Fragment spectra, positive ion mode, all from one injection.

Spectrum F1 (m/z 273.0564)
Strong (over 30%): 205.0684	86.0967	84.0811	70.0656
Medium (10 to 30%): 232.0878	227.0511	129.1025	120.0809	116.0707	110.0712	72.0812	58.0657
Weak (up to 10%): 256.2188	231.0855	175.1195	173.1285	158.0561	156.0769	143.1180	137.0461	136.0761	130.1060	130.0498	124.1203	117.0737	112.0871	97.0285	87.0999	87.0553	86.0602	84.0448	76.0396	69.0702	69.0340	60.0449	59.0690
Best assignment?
Precursor loses CH2O2 to 227.0511. Small ions: 72.0812 C4H10N+, 70.0656 C4H8N+, 58.0657 C3H8N+. Commonly read as 70.0656 (proline immonium), though other structures fit. Formula: undetermined. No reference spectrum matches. Observed at 38 s.

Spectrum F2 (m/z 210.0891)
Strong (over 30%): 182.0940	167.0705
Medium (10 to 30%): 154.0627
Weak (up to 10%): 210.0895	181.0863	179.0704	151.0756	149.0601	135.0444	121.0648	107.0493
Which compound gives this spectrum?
Precursor loses CO to 182.0940. Candidate ion formulas, none certain: C7H17NO4P+ 0.64; C12H13NNaO+ 0.08. Assuming C7H17NO4P+: assigned ions: 182.0940 C6H17NO3P+, 154.0627 C4H13NO3P+. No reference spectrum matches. Observed at 282 s.

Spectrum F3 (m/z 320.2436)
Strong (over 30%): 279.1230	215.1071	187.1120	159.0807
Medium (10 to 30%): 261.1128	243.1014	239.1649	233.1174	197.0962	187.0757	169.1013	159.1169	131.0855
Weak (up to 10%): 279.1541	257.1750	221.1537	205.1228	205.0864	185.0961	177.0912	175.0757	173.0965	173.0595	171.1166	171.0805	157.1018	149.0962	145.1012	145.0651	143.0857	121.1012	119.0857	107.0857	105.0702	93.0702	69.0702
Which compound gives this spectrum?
Composition C16H34NO5+; not identified further. A better scan would help confirm this. Some main peaks are unassigned, so the spectrum may be mixed. Observed at 252 s.

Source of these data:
Acquired on: Q Exactive
Extract: methanol-water 1:1
Method: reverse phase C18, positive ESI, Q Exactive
Material: Lettuce
Project: Burger ingredients common human diet
Keywords: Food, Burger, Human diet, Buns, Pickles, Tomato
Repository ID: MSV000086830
